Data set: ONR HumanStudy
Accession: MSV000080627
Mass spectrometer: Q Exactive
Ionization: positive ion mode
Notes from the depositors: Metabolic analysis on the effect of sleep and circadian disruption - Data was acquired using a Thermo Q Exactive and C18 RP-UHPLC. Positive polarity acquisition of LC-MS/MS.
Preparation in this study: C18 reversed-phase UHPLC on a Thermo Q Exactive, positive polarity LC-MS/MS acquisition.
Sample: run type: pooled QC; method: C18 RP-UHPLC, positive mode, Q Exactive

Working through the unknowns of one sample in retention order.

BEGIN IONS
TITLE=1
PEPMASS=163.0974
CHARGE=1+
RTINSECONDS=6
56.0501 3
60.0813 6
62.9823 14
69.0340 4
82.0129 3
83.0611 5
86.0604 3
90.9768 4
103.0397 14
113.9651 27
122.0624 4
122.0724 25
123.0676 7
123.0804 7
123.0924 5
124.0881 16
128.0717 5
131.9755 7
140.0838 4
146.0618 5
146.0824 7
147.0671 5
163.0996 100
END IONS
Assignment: Unassigned.

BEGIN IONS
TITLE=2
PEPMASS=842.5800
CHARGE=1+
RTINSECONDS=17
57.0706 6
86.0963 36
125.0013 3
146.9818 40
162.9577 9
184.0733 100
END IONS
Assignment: Tentatively the lipid PC 38:4;O2 (C46H84NO10P, [M+H]+). Confidence 0.56.
Peak assignments: m/z 57.0706 C4H9+; m/z 86.0963 C5H12N+; m/z 184.0733 C5H15NO4P+

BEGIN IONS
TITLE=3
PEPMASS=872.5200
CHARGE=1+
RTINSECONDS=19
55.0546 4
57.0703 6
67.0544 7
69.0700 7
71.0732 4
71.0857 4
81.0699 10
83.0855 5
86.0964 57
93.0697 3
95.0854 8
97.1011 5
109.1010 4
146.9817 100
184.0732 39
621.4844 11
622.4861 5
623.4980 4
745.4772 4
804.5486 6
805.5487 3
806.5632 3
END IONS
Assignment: Unknown.

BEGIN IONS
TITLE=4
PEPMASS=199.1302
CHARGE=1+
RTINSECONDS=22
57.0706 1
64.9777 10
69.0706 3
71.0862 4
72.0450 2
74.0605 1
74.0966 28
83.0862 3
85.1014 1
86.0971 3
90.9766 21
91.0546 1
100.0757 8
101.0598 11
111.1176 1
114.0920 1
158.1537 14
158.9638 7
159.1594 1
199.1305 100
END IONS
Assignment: Unassigned.

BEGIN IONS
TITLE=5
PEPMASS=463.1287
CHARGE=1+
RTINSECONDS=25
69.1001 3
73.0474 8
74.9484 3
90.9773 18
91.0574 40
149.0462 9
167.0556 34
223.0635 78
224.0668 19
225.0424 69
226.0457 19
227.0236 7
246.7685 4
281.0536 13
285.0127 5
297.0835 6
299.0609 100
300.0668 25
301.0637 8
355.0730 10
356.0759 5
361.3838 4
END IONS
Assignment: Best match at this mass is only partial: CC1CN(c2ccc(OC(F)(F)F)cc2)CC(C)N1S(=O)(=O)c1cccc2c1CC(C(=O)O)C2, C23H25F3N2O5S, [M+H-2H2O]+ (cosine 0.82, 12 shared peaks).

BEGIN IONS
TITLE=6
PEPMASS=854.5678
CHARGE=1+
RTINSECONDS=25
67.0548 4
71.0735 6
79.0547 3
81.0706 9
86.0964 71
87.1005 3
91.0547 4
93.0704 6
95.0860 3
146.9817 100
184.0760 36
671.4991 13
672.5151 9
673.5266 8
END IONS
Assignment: Tentatively the lipid PC 40:7 (C48H82NO8P, [M+Na]+). Confidence 0.59.
Peak assignments: m/z 81.0706 C6H9+; m/z 86.0964 C5H12N+; m/z 93.0704 C7H9+; m/z 146.9817 C2H5NaO4P+; m/z 184.0760 C12H10NO+

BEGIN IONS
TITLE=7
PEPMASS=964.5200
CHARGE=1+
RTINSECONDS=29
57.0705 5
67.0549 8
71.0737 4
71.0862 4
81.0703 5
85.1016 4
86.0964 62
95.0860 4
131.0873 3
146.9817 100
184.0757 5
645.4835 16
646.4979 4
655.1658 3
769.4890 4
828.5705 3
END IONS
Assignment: No confident match or formula.

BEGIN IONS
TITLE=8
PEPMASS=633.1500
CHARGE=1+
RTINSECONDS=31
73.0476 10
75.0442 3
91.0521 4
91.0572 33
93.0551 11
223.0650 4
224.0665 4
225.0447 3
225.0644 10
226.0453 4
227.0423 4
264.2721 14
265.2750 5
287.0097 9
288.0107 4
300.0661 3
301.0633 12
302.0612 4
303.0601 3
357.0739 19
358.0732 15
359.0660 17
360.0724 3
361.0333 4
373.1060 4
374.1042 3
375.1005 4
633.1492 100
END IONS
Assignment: No annotation.

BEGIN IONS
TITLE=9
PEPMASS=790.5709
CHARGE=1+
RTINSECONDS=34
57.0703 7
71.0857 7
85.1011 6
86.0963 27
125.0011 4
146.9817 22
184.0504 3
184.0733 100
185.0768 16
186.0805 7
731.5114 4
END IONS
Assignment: Tentative composition C44H82NNaO7P+. Confidence 0.56.
Peak assignments: m/z 57.0703 C4H9+; m/z 71.0857 C5H11+; m/z 85.1011 C6H13+; m/z 86.0963 C5H12N+; m/z 146.9817 C2H5NaO4P+

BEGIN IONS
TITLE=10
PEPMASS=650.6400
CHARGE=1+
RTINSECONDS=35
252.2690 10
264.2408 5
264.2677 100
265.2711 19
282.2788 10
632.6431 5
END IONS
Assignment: Tentatively the lipid Cer 42:1;O2 (C42H83NO3, [M+H]+). Confidence 0.59.
Peak assignments: m/z 252.2690 C17H34N+; m/z 264.2677 C18H34N+; m/z 282.2788 C18H36NO+

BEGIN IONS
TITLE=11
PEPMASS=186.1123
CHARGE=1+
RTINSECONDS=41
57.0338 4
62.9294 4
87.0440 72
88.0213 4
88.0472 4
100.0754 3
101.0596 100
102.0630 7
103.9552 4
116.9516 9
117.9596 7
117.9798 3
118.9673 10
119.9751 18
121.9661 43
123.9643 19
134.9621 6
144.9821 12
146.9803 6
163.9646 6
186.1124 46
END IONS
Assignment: Tentative composition C9H16NO3+. Confidence 0.63.
Peak assignments: m/z 57.0338 C3H5O+; m/z 87.0440 C4H7O2+ loss of C5H9NO; m/z 101.0596 C5H9O2+ loss of C4H7NO; m/z 186.1124 precursor

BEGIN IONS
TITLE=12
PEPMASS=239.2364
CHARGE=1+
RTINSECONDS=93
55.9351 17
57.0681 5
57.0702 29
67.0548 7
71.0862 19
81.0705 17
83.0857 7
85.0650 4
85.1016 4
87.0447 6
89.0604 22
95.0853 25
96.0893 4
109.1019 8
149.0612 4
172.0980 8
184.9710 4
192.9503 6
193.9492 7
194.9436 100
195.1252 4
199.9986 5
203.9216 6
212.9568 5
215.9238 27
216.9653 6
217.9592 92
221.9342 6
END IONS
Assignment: The ion is C16H31O+. Much of the strong signal is not assigned to this ion.

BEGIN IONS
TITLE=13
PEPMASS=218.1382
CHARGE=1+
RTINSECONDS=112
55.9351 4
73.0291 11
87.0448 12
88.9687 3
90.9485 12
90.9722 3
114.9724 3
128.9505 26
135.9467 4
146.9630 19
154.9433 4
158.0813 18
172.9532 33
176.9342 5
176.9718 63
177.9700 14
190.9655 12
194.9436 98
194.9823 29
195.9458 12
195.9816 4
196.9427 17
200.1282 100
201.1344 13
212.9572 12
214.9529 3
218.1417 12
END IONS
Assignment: Precursor loses H2O to 200.1282.

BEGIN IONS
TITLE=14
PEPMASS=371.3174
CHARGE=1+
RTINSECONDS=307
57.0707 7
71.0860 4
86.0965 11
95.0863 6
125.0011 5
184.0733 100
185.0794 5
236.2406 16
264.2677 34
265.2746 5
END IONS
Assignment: No annotation.

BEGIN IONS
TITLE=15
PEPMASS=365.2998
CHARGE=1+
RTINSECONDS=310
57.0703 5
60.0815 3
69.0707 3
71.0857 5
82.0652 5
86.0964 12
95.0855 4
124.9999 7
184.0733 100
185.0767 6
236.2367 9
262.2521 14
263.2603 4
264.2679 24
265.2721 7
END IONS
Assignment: No confident match or formula.

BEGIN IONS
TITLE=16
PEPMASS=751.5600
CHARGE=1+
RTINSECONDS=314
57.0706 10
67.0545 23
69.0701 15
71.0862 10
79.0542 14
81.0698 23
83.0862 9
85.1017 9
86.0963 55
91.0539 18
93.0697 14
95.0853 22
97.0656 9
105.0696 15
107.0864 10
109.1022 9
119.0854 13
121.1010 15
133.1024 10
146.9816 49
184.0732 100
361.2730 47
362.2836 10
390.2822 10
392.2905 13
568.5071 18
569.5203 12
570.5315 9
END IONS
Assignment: No confident match or formula.

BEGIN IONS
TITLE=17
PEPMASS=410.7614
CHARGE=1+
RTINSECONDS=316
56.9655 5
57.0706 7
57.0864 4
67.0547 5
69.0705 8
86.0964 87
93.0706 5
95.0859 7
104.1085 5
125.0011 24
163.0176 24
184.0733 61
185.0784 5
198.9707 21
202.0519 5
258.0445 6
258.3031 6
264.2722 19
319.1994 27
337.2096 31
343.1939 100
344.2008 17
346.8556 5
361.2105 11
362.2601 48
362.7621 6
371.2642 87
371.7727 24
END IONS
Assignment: No annotation.

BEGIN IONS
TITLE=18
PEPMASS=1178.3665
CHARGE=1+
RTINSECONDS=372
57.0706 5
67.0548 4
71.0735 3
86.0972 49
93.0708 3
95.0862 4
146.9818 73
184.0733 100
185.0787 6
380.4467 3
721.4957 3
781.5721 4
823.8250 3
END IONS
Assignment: No annotation.

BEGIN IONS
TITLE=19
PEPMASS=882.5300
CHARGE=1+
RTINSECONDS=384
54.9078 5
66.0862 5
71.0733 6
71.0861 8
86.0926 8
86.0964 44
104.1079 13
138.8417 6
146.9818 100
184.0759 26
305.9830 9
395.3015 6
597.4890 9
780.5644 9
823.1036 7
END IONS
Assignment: No annotation.
